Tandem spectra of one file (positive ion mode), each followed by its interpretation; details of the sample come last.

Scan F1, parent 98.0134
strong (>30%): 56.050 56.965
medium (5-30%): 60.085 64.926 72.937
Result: Likely inorganic or metal-containing ion. A better scan would help confirm this. (p = 0.78). Eluted at 864 s.

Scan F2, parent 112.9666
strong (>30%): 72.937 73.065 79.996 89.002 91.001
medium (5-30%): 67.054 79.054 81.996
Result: No confident match or formula. Eluted at 864 s.

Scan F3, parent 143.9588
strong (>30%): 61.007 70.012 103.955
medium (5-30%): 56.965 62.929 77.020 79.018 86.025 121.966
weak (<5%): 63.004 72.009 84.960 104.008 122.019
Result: Likely inorganic or metal-containing ion. A better scan would help confirm this. (p = 0.78). Eluted at 864 s.

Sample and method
The study covers: Aspergillaceae sp., Meruliaceae sp.
Instrument: Q Exactive Plus
Sample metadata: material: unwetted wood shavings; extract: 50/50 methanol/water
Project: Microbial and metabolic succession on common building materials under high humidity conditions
Tags: metabolomics, built environment, wood
Repository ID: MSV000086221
